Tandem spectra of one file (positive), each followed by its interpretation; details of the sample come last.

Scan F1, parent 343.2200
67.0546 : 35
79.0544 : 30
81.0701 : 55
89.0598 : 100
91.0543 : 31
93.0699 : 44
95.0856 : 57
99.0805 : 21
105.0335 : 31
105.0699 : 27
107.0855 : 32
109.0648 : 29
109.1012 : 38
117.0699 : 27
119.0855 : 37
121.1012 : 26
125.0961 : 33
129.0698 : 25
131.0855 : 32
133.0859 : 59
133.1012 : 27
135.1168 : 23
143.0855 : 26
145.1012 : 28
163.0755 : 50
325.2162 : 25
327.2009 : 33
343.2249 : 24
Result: Small ions: 145.1012 C11H13+, 143.0855 C11H11+, 135.1168 C10H15+, 133.1012 C10H13+, 131.0855 C10H11+, 129.0698 C10H9+, 121.1012 C9H13+, 119.0855 C9H11+, 117.0699 C9H9+, 109.1012 C8H13+, 107.0855 C8H11+, 105.0699 C8H9+, 95.0856 C7H11+, 93.0699 C7H9+, 91.0543 C7H7+, 89.0598 C4H9O2+, 81.0701 C6H9+, 79.0544 C6H7+, 67.0546 C5H7+. No formula scored well. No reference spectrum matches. RT = 3.8 min

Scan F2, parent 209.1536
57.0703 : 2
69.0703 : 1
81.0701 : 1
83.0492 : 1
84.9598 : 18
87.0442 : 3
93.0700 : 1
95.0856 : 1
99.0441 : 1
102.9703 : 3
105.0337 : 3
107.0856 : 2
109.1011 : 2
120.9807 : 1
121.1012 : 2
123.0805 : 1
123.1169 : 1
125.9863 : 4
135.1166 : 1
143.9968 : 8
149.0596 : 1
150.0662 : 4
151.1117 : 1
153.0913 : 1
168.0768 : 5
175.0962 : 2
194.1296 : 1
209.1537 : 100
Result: Likely formula C13H20O2 ([M+H]+, ion C13H21O2+). RT = 3.8 min

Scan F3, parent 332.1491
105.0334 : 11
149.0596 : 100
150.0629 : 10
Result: [M+NH4]+ of C18H18O5; best candidate, uncertain: Diethylene glycol dibenzoate, O=C(OCCOCCOC(=O)c1ccccc1)c1ccccc1. Likely class: Benzene and substituted derivatives. Confidence 0.70. RT = 3.8 min.
Ranked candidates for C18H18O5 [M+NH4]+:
- 0.70 Diethylene glycol dibenzoate, O=C(OCCOCCOC(=O)c1ccccc1)c1ccccc1
- 0.30 none of these
Assigned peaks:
- 149.0596 C9H9O2+ (C9H13NO3 lost)
- 105.0334 C7H5O+

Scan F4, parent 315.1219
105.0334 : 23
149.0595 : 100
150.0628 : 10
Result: Likely Diethylene glycol dibenzoate, O=C(OCCOCCOC(=O)c1ccccc1)c1ccccc1 (C18H18O5, [M+H]+). Confidence 0.84. RT = 3.8 min.
Ranked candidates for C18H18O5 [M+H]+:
- 0.84 Diethylene glycol dibenzoate, O=C(OCCOCCOC(=O)c1ccccc1)c1ccccc1
- 0.16 none of these
Assigned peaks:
- 149.0595 C9H9O2+ (C9H10O3 lost)
- 105.0334 C7H5O+ benzoyl

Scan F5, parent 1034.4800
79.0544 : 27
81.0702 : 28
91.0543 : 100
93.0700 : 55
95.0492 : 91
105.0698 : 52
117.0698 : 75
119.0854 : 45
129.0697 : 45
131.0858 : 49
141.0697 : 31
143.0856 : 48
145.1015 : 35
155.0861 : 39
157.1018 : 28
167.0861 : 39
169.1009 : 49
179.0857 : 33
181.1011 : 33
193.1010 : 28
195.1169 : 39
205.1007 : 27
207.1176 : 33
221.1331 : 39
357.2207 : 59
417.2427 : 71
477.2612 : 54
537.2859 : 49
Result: Small ions: 169.1009 C13H13+, 157.1018 C12H13+, 155.0861 C12H11+, 145.1015 C11H13+, 143.0856 C11H11+, 141.0697 C11H9+, 131.0858 C10H11+, 129.0697 C10H9+, 119.0854 C9H11+, 117.0698 C9H9+, 105.0698 C8H9+, 93.0700 C7H9+, 91.0543 C7H7+, 81.0702 C6H9+, 79.0544 C6H7+. No formula scored well. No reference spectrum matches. RT = 3.8 min

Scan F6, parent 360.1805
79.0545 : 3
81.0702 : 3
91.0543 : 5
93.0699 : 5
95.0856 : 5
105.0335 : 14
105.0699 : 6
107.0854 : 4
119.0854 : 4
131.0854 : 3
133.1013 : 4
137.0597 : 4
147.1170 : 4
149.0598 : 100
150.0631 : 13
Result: Tentative composition C20H26NO5+. Confidence 0.53. RT = 3.9 min.
Assigned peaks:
- 149.0598 C9H9O2+
- 119.0854 C9H11+
- 105.0699 C8H9+
- 105.0335 C7H5O+
- 95.0856 C7H11+
- 93.0699 C7H9+
- 91.0543 C7H7+

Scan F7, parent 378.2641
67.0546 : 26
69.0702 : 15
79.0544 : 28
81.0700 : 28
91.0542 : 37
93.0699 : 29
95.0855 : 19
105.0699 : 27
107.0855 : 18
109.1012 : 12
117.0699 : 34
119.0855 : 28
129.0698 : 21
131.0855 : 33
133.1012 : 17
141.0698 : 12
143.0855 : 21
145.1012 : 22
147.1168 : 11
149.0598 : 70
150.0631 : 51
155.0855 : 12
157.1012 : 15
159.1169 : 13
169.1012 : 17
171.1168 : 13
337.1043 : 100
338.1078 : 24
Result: Likely formula C22H32O4 ([M+NH4]+, ion C22H36NO4+). Confidence 0.98. RT = 3.9 min.
Assigned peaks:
- 171.1168 C13H15+
- 169.1012 C13H13+
- 159.1169 C12H15+
- 157.1012 C12H13+
- 155.0855 C12H11+
- 149.0598 C9H9O2+
- 147.1168 C11H15+
- 145.1012 C11H13+
- 143.0855 C11H11+
- 141.0698 C11H9+
- 133.1012 C10H13+
- 131.0855 C10H11+
- 129.0698 C10H9+
- 119.0855 C9H11+
- 117.0699 C9H9+
- 109.1012 C8H13+
- 107.0855 C8H11+
- 105.0699 C8H9+
- 95.0855 C7H11+
- 93.0699 C7H9+
- 91.0542 C7H7+
- 81.0700 C6H9+
- 79.0544 C6H7+
- 69.0702 C5H9+
- 67.0546 C5H7+

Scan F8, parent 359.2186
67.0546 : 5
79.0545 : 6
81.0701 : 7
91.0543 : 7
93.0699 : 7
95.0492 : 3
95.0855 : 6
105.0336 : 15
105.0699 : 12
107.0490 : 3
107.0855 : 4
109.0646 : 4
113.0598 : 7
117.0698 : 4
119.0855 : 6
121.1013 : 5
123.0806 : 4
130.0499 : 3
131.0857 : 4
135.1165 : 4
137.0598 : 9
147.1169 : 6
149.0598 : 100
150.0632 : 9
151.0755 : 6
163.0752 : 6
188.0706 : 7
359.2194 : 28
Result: Tentative composition C20H32NaO4+. Confidence 0.66. RT = 3.9 min.
Assigned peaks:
- 359.2194 C20H32NaO4+ precursor
- 163.0752 C10H11O2+ (C10H21NaO2 lost)
- 151.0755 C9H11O2+
- 149.0598 C9H9O2+
- 147.1169 C11H15+
- 137.0598 C8H9O2+
- 123.0806 C8H11O+
- 121.1013 C9H13+
- 119.0855 C9H11+
- 113.0598 C6H9O2+
- 109.0646 C7H9O+
- 107.0855 C8H11+
- 105.0699 C8H9+
- 105.0336 C7H5O+
- 95.0855 C7H11+
- 93.0699 C7H9+
- 91.0543 C7H7+
- 81.0701 C6H9+
- 79.0545 C6H7+
- 67.0546 C5H7+

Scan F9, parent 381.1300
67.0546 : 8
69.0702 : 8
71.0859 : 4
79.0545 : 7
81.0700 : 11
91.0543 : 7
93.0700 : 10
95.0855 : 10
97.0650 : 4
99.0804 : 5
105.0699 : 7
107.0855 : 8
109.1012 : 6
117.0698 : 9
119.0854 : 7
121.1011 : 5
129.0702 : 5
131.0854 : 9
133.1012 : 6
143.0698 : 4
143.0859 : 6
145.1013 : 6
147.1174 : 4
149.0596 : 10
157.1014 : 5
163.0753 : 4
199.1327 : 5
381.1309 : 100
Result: Tentative composition C20H22NaO6+. A better scan would help confirm this. Confidence 0.80. RT = 3.9 min.
Assigned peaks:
- 381.1309 C20H22NaO6+ precursor
- 163.0753 C10H11O2+
- 157.1014 C12H13+
- 149.0596 C9H9O2+
- 147.1174 C11H15+
- 145.1013 C11H13+
- 143.0859 C11H11+
- 143.0698 C7H11O3+
- 133.1012 C10H13+
- 131.0854 C10H11+
- 129.0702 C10H9+
- 121.1011 C9H13+
- 119.0854 C9H11+
- 117.0698 C9H9+
- 109.1012 C8H13+
- 107.0855 C8H11+
- 105.0699 C8H9+
- 99.0804 C6H11O+
- 97.0650 C6H9O+
- 95.0855 C7H11+
- 93.0700 C7H9+
- 91.0543 C7H7+
- 81.0700 C6H9+
- 79.0545 C6H7+
- 71.0859 C5H11+
- 69.0702 C5H9+
- 67.0546 C5H7+

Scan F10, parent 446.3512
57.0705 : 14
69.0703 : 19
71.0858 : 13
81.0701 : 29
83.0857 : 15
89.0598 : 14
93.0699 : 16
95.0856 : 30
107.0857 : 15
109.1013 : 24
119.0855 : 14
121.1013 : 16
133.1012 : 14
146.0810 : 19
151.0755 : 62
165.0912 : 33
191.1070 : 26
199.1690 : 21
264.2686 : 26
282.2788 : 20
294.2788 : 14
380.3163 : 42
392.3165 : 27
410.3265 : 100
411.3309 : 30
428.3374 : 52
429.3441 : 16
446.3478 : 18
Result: Likely formula C24H47NO6 ([M+H]+, ion C24H48NO6+). Confidence 0.76. RT = 3.9 min.
Assigned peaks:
- 446.3478 C24H48NO6+ precursor
- 428.3374 C24H46NO5+ (H2O lost)
- 410.3265 C24H44NO4+ (2 H2O lost)
- 392.3165 C24H42NO3+ (3 H2O lost)
- 380.3163 C23H42NO3+ (CH6O3 lost)
- 294.2788 C19H36NO+ (C5H12O5 lost)
- 282.2788 C18H36NO+ (C6H12O5 lost)
- 264.2686 C18H34N+ (C6H14O6 lost)
- 199.1690 C12H23O2+
- 191.1070 C12H15O2+
- 165.0912 C10H13O2+
- 151.0755 C9H11O2+
- 146.0810 C6H12NO3+
- 133.1012 C10H13+
- 121.1013 C9H13+
- 119.0855 C9H11+
- 109.1013 C8H13+
- 107.0857 C8H11+
- 95.0856 C7H11+
- 93.0699 C7H9+
- 83.0857 C6H11+
- 81.0701 C6H9+
- 71.0858 C5H11+
- 69.0703 C5H9+
- 57.0705 C4H9+

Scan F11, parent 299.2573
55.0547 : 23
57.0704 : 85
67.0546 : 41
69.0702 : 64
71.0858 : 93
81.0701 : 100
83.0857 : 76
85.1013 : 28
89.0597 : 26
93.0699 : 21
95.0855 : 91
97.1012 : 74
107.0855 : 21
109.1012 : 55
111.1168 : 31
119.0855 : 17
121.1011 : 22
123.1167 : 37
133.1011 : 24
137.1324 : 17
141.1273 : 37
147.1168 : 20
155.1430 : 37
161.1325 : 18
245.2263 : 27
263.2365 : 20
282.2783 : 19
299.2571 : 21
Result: Likely formula C18H34O3 ([M+H]+, ion C18H35O3+). Likely class: Fatty Acyls. Confidence 0.84. RT = 3.9 min.
Ranked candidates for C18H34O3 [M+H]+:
- 0.46 9-Oxooctadecanoic acid, CCCCCCCCCC(=O)CCCCCCCC(=O)O
- 0.05 10-Oxooctadecanoic acid, CCCCCCCCC(=O)CCCCCCCCC(=O)O
- 0.04 FA 18:1+1O, CCCCCCCCC1OC1CCCCCCCC(=O)O
- 0.45 none of these
Assigned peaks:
- 299.2571 C18H35O3+ precursor
- 263.2365 C18H31O+ (2 H2O lost)
- 245.2263 C18H29+ (3 H2O lost)
- 161.1325 C12H17+ (C6H18O3 lost)
- 155.1430 C10H19O+ (C8H16O2 lost)
- 147.1168 C11H15+ (C7H20O3 lost)
- 141.1273 C9H17O+ (C9H18O2 lost)
- 137.1324 C10H17+ (C8H18O3 lost)
- 133.1011 C10H13+ (C8H22O3 lost)
- 123.1167 C9H15+ (C9H20O3 lost)
- 121.1011 C9H13+ (C9H22O3 lost)
- 119.0855 C9H11+ (C9H24O3 lost)
- 111.1168 C8H15+ (C10H20O3 lost)
- 109.1012 C8H13+ (C10H22O3 lost)
- 107.0855 C8H11+ (C10H24O3 lost)
- 97.1012 C7H13+
- 95.0855 C7H11+
- 93.0699 C7H9+
- 85.1013 C6H13+
- 83.0857 C6H11+
- 81.0701 C6H9+
- 71.0858 C5H11+
- 69.0702 C5H9+
- 67.0546 C5H7+
- 57.0704 C4H9+
- 55.0547 C4H7+

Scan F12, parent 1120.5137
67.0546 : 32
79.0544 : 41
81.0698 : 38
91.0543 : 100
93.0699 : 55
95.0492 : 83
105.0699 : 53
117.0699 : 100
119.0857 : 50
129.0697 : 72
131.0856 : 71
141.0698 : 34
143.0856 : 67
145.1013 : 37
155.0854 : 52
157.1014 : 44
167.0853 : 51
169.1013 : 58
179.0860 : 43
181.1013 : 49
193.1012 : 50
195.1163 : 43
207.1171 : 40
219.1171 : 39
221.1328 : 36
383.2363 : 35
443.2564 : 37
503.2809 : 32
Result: Small ions: 169.1013 C13H13+, 157.1014 C12H13+, 155.0854 C12H11+, 145.1013 C11H13+, 143.0856 C11H11+, 141.0698 C11H9+, 131.0856 C10H11+, 129.0697 C10H9+, 119.0857 C9H11+, 117.0699 C9H9+, 105.0699 C8H9+, 93.0699 C7H9+, 91.0543 C7H7+, 81.0698 C6H9+, 79.0544 C6H7+, 67.0546 C5H7+. No formula scored well. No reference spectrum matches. RT = 3.9 min

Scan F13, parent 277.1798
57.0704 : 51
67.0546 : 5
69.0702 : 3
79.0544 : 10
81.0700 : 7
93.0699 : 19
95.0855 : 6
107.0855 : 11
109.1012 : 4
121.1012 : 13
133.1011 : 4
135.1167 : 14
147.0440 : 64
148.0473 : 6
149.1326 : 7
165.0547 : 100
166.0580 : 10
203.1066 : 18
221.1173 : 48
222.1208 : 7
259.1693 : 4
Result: [M+H]+ of C17H24O3; best candidate, uncertain: 3,5-Di-tert-butyl-4-hydroxycinnamic acid, (E)-, CC(C)(C)c1cc(C=CC(=O)O)cc(C(C)(C)C)c1O. Likely class: Cinnamic acids and derivatives. Confidence 0.69. RT = 3.9 min.
Ranked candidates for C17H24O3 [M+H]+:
- 0.69 3,5-Di-tert-butyl-4-hydroxycinnamic acid, (E)-, CC(C)(C)c1cc(C=CC(=O)O)cc(C(C)(C)C)c1O
- 0.04 6,8-ditert-butyl-2-hydroxy-2,3-dihydrochromen-4-one, CC(C)(C)c1cc2c(c(C(C)(C)C)c1)OC(O)CC2=O
- 0.27 none of these
Assigned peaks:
- 259.1693 C17H23O2+ (H2O lost)
- 221.1173 C13H17O3+ (C4H8 lost)
- 203.1066 C13H15O2+ (C4H10O lost)
- 165.0547 C9H9O3+ (C8H16 lost)
- 149.1326 C11H17+ (C6H8O3 lost)
- 147.0440 C9H7O2+ (C8H18O lost)
- 135.1167 C10H15+ (C7H10O3 lost)
- 121.1012 C9H13+ (C8H12O3 lost)
- 109.1012 C8H13+ (C9H12O3 lost)
- 107.0855 C8H11+ (C9H14O3 lost)
- 95.0855 C7H11+ (C10H14O3 lost)
- 93.0699 C7H9+ (C10H16O3 lost)
- 81.0700 C6H9+ (C11H16O3 lost)
- 79.0544 C6H7+ (C11H18O3 lost)
- 67.0546 C5H7+
- 57.0704 C4H9+

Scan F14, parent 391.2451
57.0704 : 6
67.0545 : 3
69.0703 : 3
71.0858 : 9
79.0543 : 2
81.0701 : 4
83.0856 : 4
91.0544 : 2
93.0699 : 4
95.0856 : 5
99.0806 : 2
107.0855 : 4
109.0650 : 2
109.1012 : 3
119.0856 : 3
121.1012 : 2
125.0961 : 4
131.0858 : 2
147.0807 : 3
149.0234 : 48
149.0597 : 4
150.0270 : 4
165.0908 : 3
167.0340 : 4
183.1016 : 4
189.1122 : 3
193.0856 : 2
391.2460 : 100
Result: Tentative composition C21H36NaO5+. Confidence 0.55. RT = 3.9 min.
Assigned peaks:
- 391.2460 C21H36NaO5+ precursor
- 193.0856 C11H13O3+ (C10H23NaO2 lost)
- 189.1122 C9H17O4+
- 183.1016 C10H15O3+
- 167.0340 C8H7O4+
- 165.0908 C10H13O2+
- 149.0597 C9H9O2+
- 149.0234 C8H5O3+
- 147.0807 C10H11O+
- 131.0858 C10H11+
- 125.0961 C8H13O+
- 121.1012 C9H13+
- 119.0856 C9H11+
- 109.1012 C8H13+
- 109.0650 C7H9O+
- 107.0855 C8H11+
- 99.0806 C6H11O+
- 95.0856 C7H11+
- 93.0699 C7H9+
- 91.0544 C7H7+
- 83.0856 C6H11+
- 81.0701 C6H9+
- 79.0543 C6H7+
- 71.0858 C5H11+
- 69.0703 C5H9+
- 67.0545 C5H7+
- 57.0704 C4H9+

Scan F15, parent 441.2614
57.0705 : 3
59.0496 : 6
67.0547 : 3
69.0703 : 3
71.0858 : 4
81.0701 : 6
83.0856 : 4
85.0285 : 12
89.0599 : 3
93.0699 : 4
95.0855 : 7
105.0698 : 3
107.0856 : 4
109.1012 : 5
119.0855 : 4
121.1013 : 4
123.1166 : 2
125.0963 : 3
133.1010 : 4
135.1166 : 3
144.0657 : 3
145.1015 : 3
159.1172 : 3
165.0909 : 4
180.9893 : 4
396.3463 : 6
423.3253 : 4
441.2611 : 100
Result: Tentative composition C25H38NaO5+. Another ion of the same compound would help confirm this. Confidence 0.73. RT = 4.0 min.
Assigned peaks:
- 441.2611 C25H38NaO5+ precursor
- 165.0909 C10H13O2+
- 159.1172 C12H15+
- 145.1015 C11H13+
- 135.1166 C10H15+
- 133.1010 C10H13+
- 125.0963 C8H13O+
- 123.1166 C9H15+
- 121.1013 C9H13+
- 119.0855 C9H11+
- 109.1012 C8H13+
- 107.0856 C8H11+
- 105.0698 C8H9+
- 95.0855 C7H11+
- 93.0699 C7H9+
- 85.0285 C4H5O2+
- 83.0856 C6H11+
- 81.0701 C6H9+
- 71.0858 C5H11+
- 69.0703 C5H9+
- 67.0547 C5H7+
- 59.0496 C3H7O+
- 57.0705 C4H9+

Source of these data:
Source: Homo sapiens
MS platform: Q Exactive
Time: day 8
Extract: ethanol-water (9:1)
Material: feces
Method: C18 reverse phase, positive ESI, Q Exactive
